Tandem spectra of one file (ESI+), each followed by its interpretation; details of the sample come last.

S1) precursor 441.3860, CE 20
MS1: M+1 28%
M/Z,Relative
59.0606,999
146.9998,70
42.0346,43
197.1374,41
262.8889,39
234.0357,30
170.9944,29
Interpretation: Candidate ion formulas, none certain: C26H53N2OS+, score 0.76; C29H49N2O+, score 0.24. If right, neutral C26H52N2OS, [M+H]+. If C26H53N2OS+: peaks explained: 197.1374 C12H21S+, 59.0606 C2H7N2+, 42.0346 C2H4N+. Elutes at 380 s.

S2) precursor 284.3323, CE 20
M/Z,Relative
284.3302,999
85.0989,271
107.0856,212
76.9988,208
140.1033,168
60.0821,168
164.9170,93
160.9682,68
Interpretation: Best ion formula, uncertain: C19H42N+. Elutes at 398 s.

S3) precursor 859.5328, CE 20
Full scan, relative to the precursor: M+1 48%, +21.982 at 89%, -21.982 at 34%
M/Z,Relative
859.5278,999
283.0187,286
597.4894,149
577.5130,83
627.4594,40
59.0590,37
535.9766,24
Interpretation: Best ion formula, uncertain: C43H81NaO13P+. Estimated probability 0.57. Elutes at 421 s.

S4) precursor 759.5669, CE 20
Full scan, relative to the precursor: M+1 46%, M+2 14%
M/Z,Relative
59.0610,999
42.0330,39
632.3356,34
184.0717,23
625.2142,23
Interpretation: Candidate ion formulas, none certain: C41H80N2O8P+, score 0.15. Small ions: 59.0610 C2H7N2+. Elutes at 433 s.

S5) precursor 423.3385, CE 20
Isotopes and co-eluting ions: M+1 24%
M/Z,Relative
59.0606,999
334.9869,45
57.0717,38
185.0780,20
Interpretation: Candidate ion formulas, none certain: C28H43N2O+, score 0.43. Small ions: 59.0606 C2H7N2+. Elutes at 434 s.

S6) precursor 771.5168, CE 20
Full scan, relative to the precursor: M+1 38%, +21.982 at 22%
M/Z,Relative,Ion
771.5138,999,precursor
59.0609,570,
195.0031,454,
599.4969,104,
600.4927,85,
577.5131,41,
667.8294,38,
205.1241,32,C13H17O2+
608.4577,25,
578.5159,25,
Interpretation: Best ion formula, uncertain: C40H77NaO10P+. Another ion of the same compound would help confirm this. Estimated probability 0.74. Elutes at 439 s.

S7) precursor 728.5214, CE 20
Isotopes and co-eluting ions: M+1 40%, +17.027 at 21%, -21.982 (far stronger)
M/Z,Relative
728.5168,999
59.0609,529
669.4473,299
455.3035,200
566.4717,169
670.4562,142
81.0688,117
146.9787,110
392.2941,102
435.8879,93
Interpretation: Mass differences fit C3H9N to 669.4473, C6H10O5 to 566.4717. Small ions: 59.0609 C2H7N2+. Elutes at 441 s.

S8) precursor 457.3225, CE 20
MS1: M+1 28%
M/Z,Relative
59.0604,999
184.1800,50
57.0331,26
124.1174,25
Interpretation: Candidate ion formulas, none certain: C31H41N2O+, score 0.36. Small ions: 59.0604 C2H7N2+. Elutes at 443 s.

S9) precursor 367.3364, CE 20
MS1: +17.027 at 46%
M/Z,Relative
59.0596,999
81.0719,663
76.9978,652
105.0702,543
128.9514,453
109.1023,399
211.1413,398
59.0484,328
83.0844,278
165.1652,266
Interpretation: Small ions: 165.1652 C12H21+, 109.1023 C8H13+, 83.0844 C6H11+, 59.0596 C2H7N2+, 59.0484 C3H7O+. Elutes at 444 s.

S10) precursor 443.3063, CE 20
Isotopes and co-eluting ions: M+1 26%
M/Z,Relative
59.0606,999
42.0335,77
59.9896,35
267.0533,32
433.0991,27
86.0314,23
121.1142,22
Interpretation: Small ions: 59.0606 C2H7N2+, 42.0335 C2H4N+. Elutes at 446 s.

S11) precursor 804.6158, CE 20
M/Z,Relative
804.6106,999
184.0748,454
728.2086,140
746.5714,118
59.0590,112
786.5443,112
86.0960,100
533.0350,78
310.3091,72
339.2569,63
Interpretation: Small ions: 86.0960 C5H12N+, 59.0590 C2H7N2+. Elutes at 450 s.

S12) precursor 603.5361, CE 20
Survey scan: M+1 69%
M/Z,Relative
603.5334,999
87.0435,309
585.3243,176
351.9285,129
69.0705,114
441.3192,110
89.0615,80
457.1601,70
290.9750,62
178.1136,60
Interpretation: Best ion formula, uncertain: C39H71O4+. A better scan would help confirm this. Elutes at 452 s.

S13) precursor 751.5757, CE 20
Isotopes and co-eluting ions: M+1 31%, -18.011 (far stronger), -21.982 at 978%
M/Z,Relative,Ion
751.5728,999,precursor
692.4961,262,C38H72NNaO6P+ (C3H9N lost)
568.5091,170,
130.1208,71,C7H16NO+
251.2080,58,C13H28N2NaO+
512.1444,53,
206.0505,32,
706.5352,32,
146.9787,25,
540.8346,21,
Interpretation: Likely the lipid SM 36:2;O2 (C41H81N2O6P, [M+Na]+). Estimated probability 0.75. Elutes at 456 s.

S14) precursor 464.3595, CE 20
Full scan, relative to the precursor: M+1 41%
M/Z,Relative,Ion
171.1375,999,C10H19O2+
76.9968,150,
64.9779,148,
274.9271,127,
59.0590,122,
172.1393,121,
213.0097,100,
152.1077,92,C9H14NO+
57.0687,91,C4H9+
289.1055,82,
Interpretation: Likely Tetraethylene glycol di(2-ethylhexanoate), CCCCC(CC)C(=O)OCCOCCOCCOCCOC(=O)C(CC)CCCC or a close isomer (C24H46O7, [M+NH4]+). Estimated probability 0.77. Elutes at 457 s.
Structure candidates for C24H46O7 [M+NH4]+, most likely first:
- Tetraethylene glycol di(2-ethylhexanoate), CCCCC(CC)C(=O)OCCOCCOCCOCCOC(=O)C(CC)CCCC 0.42
- 2-[2-[2-(2-octanoyloxyethoxy)ethoxy]ethoxy]ethyl octanoate, CCCCCCCC(=O)OCCOCCOCCOCCOC(=O)CCCCCCC 0.04
- CCCCCCCC(=O)OCCOCCOCCOCCOC(=O)C(CC)CCCC 0.03
- none of these 0.51

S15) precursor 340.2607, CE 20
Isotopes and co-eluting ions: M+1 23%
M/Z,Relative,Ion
322.2473,999,C18H32N3O2+ (H2O lost)
340.2573,542,precursor
100.1131,195,C6H14N+
227.1735,171,C12H23N2O2+
59.0590,141,C2H7N2+
209.1651,137,C12H21N2O+
213.1951,116,C12H25N2O+
279.1159,111,
114.0914,103,C6H12NO+
166.0840,102,
Interpretation: C18H34N3O3+; most likely C18H33N3O3 as [M+H]+. No structure assigned. Estimated probability 0.81. Elutes at 466 s.
Structure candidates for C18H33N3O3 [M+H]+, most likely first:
- O=C1CCCCCNC(=O)CCCCCNC(=O)CCCCCN1 0.20
- O=C1CCCCCNC(=O)CCCCC(=O)NCCCCCCN1 (in silico) 0.15
- none of these 0.65

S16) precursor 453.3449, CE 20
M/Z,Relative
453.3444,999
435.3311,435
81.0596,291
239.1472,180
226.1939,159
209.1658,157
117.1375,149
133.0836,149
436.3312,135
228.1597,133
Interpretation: Mass differences fit H2O to 435.3311. Small ions: 117.1375 C6H17N2+. Elutes at 466 s.

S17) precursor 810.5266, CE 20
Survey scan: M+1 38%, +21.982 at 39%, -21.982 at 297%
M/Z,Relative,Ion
810.5229,999,precursor
207.9976,830,C3H8NNaO6P+
89.0563,104,
59.0616,75,
724.4984,68,
612.5377,63,
124.9976,58,
528.2702,54,
86.0604,53,C4H8NO+
102.0946,52,
Interpretation: Best ion formula, uncertain: C42H78NNaO10P+. Estimated probability 0.67. Elutes at 466 s.

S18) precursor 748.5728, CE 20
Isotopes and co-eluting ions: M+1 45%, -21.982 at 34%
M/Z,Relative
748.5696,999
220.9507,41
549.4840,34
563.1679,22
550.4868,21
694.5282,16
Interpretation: Composition C42H79NNaO8+; not identified further. Another ion of the same compound would help confirm this. Elutes at 467 s.

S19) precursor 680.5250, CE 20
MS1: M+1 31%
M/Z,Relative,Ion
551.5035,999,C35H67O4+
59.0617,161,
552.5028,60,
385.2702,49,C18H42O6P+
169.0267,43,
153.1648,42,C11H21+
89.0592,38,
415.2446,35,
81.0705,35,
552.4619,33,
Interpretation: Likely CCCCCCCCCCCCCCCC(=O)OCC(COP(=O)(O)OC)OC(=O)CCCCCCCCCCCCCCC or a close isomer (C36H71O8P, [M+NH4]+). Estimated probability 0.87. Elutes at 469 s.
Structure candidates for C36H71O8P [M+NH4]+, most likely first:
- CCCCCCCCCCCCCCCC(=O)OCC(COP(=O)(O)OC)OC(=O)CCCCCCCCCCCCCCC 0.87
- none of these 0.13

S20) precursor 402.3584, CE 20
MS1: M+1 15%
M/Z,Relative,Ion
283.2626,999,C18H35O2+
402.3566,390,precursor
59.0617,138,
185.0819,83,
71.0848,76,C5H11+
284.2709,59,
310.2597,57,
199.1049,48,
190.9402,46,
316.2974,40,C22H38N+ (CH10O4 lost)
Interpretation: Best ion formula, uncertain: C23H48NO4+. The call may need more than this one scan. Estimated probability 0.70. Elutes at 472 s.
Structure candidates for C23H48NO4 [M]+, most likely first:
- 2-hexadecanoyloxyethyl-bis(2-hydroxyethyl)-methylazanium, CCCCCCCCCCCCCCCC(=O)OCC[N+](C)(CCO)CCO 0.43
- none of these 0.57

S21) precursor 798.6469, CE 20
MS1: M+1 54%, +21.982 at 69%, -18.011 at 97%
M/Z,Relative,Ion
780.6370,999,C46H86NO8+ (H2O lost)
618.5793,744,C40H76NO3+
59.0601,613,
601.5762,336,
600.5683,304,C40H74NO2+
121.0996,268,C9H13+
264.2669,213,C18H34N+
486.8053,155,
482.2449,112,
615.5009,100,
Interpretation: C46H88NO9+; most likely C46H87NO9 as [M+H]+. No structure assigned. Estimated probability 0.95. Elutes at 473 s.

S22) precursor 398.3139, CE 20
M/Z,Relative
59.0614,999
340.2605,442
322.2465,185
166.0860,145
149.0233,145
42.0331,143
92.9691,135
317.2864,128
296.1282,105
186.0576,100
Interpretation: Small ions: 59.0614 C2H7N2+, 42.0331 C2H4N+. Elutes at 475 s.

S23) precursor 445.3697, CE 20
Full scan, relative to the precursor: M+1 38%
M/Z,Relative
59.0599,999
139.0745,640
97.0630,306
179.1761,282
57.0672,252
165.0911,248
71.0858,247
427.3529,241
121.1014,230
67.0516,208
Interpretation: Small ions: 71.0858 C5H11+, 59.0599 C2H7N2+. Elutes at 478 s.

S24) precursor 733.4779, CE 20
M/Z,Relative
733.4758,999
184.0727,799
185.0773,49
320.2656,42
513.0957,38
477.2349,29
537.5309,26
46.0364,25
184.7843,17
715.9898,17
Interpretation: Candidate ion formulas, none certain: C40H71NaO8P+, score 0.12. The spectrum may be mixed. Elutes at 479 s.

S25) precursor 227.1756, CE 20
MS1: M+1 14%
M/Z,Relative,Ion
100.1126,999,C6H14N+
64.9783,269,
55.0554,206,C4H7+
113.1107,183,
96.0804,172,C6H10N+
84.0791,163,C5H10N+
62.9816,138,
73.0256,132,
227.1738,131,precursor
70.0300,121,C3H4NO+
Interpretation: Composition C12H23N2O2+; not identified further. A better scan would help confirm this. Estimated probability 0.96. Elutes at 480 s.
Structure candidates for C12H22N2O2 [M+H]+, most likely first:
- 1,8-diazacyclotetradecane-2,7-dione, O=C1CCCCC(=O)NCCCCCCN1 0.37
- none of these 0.63

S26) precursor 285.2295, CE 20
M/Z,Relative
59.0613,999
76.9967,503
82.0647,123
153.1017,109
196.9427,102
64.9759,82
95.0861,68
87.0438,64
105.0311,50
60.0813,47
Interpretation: Small ions: 95.0861 C7H11+, 59.0613 C2H7N2+. Elutes at 510 s.

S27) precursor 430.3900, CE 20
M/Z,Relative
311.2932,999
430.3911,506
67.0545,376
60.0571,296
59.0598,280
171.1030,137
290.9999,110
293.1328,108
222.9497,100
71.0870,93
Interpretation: Candidate ion formulas, none certain: C25H52NO4+, score 0.57. If C25H52NO4+: fragments: 311.2932 C20H39O2+, 171.1030 C9H15O3+, 71.0870 C5H11+, 67.0545 C5H7+. Elutes at 513 s.

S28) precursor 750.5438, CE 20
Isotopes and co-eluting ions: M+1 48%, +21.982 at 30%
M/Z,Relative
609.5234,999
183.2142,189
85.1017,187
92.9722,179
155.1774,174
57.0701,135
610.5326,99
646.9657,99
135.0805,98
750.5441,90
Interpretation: Candidate ion formulas, none certain: C43H77NO7P+, score 0.39. Mass differences fit C2H8NO4P to 609.5234. Small ions: 155.1774 C11H23+, 85.1017 C6H13+, 57.0701 C4H9+. Elutes at 534 s.

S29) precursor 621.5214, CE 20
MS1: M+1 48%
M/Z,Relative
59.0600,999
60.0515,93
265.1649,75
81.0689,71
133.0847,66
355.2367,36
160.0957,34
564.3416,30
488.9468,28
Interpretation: Candidate ion formulas, none certain: C37H69N2O5+, score 0.21. Small ions: 59.0600 C2H7N2+. Elutes at 544 s.

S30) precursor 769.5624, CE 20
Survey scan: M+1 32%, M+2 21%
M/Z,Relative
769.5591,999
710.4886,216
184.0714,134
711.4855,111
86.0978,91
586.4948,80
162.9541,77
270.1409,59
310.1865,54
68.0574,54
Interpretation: Mass differences fit C3H9N to 710.4886. Small ions: 86.0978 C5H12N+. Elutes at 544 s.

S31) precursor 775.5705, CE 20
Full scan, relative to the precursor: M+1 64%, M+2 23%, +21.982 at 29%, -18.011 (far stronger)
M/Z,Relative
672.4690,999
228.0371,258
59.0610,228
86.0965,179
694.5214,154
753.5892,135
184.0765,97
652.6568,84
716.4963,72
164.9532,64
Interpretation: Small ions: 86.0965 C5H12N+, 59.0610 C2H7N2+. Elutes at 547 s.

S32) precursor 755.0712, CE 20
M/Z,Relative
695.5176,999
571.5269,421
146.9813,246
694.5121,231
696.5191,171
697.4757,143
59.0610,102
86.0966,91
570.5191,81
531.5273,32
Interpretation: Small ions: 86.0966 C5H12N+, 59.0610 C2H7N2+. The spectrum may be mixed. Elutes at 548 s.

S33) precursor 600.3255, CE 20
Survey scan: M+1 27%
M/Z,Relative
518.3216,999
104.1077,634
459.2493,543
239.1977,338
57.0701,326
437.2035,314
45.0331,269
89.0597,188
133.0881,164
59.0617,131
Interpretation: Small ions: 104.1077 C5H14NO+, 89.0597 C4H9O2+, 59.0617 C2H7N2+, 57.0701 C4H9+, 45.0331 C2H5O+. Elutes at 551 s.

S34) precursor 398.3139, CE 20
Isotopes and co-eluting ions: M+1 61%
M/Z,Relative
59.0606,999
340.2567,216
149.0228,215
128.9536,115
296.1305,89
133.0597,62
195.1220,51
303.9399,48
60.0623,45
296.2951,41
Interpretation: Small ions: 59.0606 C2H7N2+. Elutes at 555 s.

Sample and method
Source given for the study: Mesocricetus auratus
Instrument: Agilent 6545 QTOF
Sample: chromatography: Reversed phase; Agilent InfinityLab Poroshell 120 EC-C18 (100 x 3mm,2.7um); material: Brain
Data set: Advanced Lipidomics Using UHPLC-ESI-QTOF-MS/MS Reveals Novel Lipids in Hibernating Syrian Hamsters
